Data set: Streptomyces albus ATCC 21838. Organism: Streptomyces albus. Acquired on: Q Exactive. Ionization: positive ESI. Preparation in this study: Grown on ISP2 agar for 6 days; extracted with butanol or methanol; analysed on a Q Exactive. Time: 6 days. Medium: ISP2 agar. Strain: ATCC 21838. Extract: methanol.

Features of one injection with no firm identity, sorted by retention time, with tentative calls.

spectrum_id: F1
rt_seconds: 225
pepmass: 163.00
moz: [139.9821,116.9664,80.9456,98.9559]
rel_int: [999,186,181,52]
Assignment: Likely inorganic or metal-containing ion.

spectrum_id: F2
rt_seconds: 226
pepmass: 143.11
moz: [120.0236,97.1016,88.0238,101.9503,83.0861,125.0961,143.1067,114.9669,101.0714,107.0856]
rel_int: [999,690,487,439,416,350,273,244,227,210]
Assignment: No formula scored well. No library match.

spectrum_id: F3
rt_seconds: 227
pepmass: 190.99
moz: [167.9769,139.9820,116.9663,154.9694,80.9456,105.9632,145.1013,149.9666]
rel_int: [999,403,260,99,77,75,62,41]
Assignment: Likely inorganic or metal-containing ion.

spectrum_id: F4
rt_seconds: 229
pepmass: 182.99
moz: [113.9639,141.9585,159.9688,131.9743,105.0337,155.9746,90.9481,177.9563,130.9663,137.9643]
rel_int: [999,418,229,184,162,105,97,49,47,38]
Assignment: Likely inorganic or metal-containing ion.

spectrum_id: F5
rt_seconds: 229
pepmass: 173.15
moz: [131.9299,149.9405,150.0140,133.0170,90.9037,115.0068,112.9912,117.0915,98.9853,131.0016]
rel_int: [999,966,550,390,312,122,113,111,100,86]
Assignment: No formula scored well. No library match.

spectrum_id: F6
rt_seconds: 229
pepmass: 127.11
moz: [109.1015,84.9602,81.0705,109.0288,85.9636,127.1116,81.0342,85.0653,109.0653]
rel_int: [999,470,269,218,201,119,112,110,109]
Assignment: Fragments with one fitting formula: 81.0705 C6H9+. No formula scored well. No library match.

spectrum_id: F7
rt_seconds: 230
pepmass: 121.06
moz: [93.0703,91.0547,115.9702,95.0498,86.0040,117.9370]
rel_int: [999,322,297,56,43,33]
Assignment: No formula scored well. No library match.

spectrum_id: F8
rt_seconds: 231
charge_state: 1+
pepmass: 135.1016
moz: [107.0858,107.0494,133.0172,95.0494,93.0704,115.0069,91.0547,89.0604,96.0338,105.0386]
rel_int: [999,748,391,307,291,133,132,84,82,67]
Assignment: Fragments with one fitting formula: 89.0604 C4H9O2+. No formula scored well. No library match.

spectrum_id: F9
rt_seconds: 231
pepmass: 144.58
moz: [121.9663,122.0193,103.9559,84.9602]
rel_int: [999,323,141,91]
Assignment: Likely inorganic or metal-containing ion.

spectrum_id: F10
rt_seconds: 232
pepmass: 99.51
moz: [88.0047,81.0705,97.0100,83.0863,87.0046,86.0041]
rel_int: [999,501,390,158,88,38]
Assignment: No formula scored well. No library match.

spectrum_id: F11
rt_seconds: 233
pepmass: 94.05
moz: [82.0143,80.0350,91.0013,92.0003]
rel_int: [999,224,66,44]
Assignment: Reads as magnesium adduct ion (MgC4H8N+).

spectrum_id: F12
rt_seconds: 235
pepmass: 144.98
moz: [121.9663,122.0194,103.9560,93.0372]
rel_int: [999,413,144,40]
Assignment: Likely inorganic or metal-containing ion.

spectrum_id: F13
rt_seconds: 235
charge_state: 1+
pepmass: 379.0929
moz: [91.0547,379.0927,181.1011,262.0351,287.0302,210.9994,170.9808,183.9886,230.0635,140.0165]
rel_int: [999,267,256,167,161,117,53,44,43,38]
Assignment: Fragments with one fitting formula: 91.0547 C7H7+. Possible markers: 91.0547 (benzyl or tropylium). No formula scored well. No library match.

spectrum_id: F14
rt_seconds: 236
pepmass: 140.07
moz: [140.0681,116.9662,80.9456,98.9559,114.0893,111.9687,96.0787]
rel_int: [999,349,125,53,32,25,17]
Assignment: Likely inorganic or metal-containing ion.

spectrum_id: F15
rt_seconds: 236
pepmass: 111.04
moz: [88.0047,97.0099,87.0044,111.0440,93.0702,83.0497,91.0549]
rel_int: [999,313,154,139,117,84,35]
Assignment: No formula scored well. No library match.

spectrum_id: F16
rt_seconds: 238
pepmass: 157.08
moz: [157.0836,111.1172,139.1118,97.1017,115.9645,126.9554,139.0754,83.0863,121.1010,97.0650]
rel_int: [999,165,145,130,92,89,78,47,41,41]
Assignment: Fragments with one fitting formula: 97.1017 C7H13+, 83.0863 C6H11+. No formula scored well. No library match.

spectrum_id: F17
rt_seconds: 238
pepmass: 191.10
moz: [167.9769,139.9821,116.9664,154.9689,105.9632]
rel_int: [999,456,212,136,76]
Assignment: Likely inorganic or metal-containing ion.

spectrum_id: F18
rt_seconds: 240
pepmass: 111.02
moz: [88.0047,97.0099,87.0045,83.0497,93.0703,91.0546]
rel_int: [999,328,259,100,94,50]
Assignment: No formula scored well. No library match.

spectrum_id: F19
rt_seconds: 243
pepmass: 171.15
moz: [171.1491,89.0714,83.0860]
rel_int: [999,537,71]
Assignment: Fragments with one fitting formula: 89.0714 C3H9N2O+, 83.0860 C6H11+. No formula scored well. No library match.

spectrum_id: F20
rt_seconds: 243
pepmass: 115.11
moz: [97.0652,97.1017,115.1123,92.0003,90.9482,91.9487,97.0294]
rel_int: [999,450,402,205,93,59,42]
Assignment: No formula scored well. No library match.

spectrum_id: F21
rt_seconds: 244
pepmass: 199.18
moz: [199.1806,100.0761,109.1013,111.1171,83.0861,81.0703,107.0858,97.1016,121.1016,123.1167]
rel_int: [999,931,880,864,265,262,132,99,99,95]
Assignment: Fragments with one fitting formula: 123.1167 C9H15+, 111.1171 C8H15+, 109.1013 C8H13+, 100.0761 C5H10NO+, 97.1016 C7H13+, 83.0861 C6H11+, 81.0703 C6H9+. No formula scored well. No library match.

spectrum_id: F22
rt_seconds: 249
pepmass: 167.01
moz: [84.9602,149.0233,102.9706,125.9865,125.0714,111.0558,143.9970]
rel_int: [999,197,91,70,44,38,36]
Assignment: Reads as calcium adduct ion (CaC3H8N2O2Na+).

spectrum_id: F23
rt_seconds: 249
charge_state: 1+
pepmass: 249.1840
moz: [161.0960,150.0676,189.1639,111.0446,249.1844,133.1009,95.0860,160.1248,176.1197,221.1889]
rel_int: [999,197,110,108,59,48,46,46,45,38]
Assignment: Fragments with one fitting formula: 111.0446 C6H7O2+. No formula scored well. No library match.

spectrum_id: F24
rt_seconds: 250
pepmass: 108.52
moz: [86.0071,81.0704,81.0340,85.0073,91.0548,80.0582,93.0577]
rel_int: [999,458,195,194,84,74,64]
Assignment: No formula scored well. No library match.

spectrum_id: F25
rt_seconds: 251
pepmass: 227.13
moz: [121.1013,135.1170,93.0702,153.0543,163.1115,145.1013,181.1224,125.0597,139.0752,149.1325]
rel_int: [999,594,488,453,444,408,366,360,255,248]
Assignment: Fragments with one fitting formula: 149.1325 C11H17+, 135.1170 C10H15+, 121.1013 C9H13+, 93.0702 C7H9+. No formula scored well. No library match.

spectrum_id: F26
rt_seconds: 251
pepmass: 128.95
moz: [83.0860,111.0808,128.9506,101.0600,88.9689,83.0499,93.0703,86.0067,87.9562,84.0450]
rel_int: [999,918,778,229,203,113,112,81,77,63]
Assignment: No formula scored well. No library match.

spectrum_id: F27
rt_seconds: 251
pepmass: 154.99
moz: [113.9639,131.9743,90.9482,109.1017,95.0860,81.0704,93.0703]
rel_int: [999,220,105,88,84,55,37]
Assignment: Reads as iron adduct ion (FeC4H7N2O+).

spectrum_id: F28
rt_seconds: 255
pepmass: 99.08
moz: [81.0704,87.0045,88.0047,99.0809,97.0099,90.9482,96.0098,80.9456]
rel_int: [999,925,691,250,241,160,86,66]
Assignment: Fragments with one fitting formula: 81.0704 C6H9+. No formula scored well. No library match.

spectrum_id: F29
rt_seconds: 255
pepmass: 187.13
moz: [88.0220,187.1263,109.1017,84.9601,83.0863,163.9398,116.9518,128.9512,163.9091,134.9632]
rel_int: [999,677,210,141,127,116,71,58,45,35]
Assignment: No formula scored well. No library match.

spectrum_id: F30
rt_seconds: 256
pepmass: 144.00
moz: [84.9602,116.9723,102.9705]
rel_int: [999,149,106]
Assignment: Likely inorganic or metal-containing ion.

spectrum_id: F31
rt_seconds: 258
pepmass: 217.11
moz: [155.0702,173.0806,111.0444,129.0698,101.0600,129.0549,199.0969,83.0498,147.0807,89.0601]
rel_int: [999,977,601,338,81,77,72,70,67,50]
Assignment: Fragments with one fitting formula: 83.0498 C5H7O+. No formula scored well. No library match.

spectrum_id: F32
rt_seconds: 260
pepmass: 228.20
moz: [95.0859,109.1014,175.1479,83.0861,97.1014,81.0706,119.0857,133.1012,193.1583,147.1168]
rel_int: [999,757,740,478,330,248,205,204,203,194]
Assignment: No formula scored well. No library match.

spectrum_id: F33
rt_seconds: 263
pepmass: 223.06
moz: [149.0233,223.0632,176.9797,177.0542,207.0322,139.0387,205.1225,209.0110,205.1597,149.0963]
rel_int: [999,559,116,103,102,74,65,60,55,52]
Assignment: No formula scored well. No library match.

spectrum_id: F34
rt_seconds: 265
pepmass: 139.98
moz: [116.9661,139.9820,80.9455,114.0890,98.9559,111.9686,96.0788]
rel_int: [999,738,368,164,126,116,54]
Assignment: Likely inorganic or metal-containing ion.
